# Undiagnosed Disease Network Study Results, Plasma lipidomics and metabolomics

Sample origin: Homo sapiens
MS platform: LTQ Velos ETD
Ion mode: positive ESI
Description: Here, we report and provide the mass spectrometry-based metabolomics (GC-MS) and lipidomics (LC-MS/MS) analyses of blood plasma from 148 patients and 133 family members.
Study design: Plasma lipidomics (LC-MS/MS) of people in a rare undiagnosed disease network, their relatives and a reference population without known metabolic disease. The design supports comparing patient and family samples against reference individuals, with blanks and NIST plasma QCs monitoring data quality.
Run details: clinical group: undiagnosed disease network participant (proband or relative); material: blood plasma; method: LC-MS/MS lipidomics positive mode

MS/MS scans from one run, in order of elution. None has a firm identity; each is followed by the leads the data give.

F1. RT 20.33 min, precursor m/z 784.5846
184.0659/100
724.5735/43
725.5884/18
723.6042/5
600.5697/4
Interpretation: Best ion formula, uncertain: C44H83NO8P+.

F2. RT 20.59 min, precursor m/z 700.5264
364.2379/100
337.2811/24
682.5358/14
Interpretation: The ion is C39H75NO7P+. Likely class: Glycerophospholipids. This scan alone may not settle the call. (p = 0.98)

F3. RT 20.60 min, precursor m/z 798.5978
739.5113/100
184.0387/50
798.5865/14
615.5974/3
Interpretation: Best ion formula, uncertain: C45H85NO8P+. This scan alone may not settle the call.

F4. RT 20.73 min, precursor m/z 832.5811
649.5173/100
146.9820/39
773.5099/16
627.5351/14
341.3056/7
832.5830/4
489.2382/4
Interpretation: Losses from the precursor: C3H9N to 773.5099. Assigned ions: 773.5099 C43H75NaO8P+, 341.3056 C21H41O3+, 146.9820 C2H5NaO4P+. A weak lead: PC 38:4, C46H84NO8P, [M+Na]+. (p = 0.50)

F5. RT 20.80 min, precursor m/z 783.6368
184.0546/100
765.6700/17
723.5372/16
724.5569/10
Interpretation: Best ion formula, uncertain: C45H88N2O6P+. This scan alone may not settle the call. Some main peaks are unassigned, so the spectrum may be mixed.

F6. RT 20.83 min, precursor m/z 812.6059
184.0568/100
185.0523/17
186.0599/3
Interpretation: Best ion formula, uncertain: C46H85NO8P+. What was isolated is the M+2 isotope of that ion.

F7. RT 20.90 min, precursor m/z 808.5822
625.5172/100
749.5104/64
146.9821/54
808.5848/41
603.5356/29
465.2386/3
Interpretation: Losses from the precursor: C3H9N to 749.5104. Fragment formulas: 749.5104 C41H75NaO8P+, 146.9821 C2H5NaO4P+. Best ion formula, uncertain: C44H84NNaO8P+. (p = 0.64)

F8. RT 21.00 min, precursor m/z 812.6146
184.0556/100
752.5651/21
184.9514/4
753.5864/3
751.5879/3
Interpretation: The ion is C46H87NO8P+. This scan alone may not settle the call. Some main peaks are unassigned, so the spectrum may be mixed.

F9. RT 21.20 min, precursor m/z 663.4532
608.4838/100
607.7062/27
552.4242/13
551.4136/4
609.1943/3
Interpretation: The ion is C42H64O4P+. This scan alone may not settle the call.

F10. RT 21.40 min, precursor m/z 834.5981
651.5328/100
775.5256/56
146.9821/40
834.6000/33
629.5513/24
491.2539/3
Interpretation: Losses from the precursor: C3H9N to 775.5256. Fragment formulas: 775.5256 C43H77NaO8P+, 629.5513 C41H73O4+, 146.9821 C2H5NaO4P+. Best ion formula, uncertain: C46H86NNaO8P+. Likely class: Glycerophospholipids. (p = 0.59)

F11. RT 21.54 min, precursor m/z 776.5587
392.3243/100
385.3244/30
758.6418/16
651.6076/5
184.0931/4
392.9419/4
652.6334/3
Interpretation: Best ion formula, uncertain: C45H79NO7P+. This scan alone may not settle the call. Some main peaks are unassigned, so the spectrum may be mixed.

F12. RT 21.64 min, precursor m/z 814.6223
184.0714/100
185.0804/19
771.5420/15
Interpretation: Best ion formula, uncertain: C46H87NO8P+. What was isolated is the M+2 isotope of that ion.

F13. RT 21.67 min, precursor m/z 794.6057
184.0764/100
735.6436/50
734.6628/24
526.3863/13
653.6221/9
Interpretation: Fragments: 653.6221 C45H81O2+, 526.3863 C26H57NO7P+, 184.0764 C12H10NO+. C46H85NO7P+; most likely C46H84NO7P as [M+H]+. No structure assigned. Likely class: Glycerophospholipids. (p = 0.85)

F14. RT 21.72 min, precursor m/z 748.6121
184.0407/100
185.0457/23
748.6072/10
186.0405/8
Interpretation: Best ion formula, uncertain: C42H85NO7P+. What was isolated is the M+2 isotope of that ion.

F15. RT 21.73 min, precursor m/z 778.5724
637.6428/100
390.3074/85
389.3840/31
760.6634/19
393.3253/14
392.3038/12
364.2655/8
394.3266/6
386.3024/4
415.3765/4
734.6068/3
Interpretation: The ion is C45H81NO7P+. This scan alone may not settle the call. Some main peaks are unassigned, so the spectrum may be mixed.
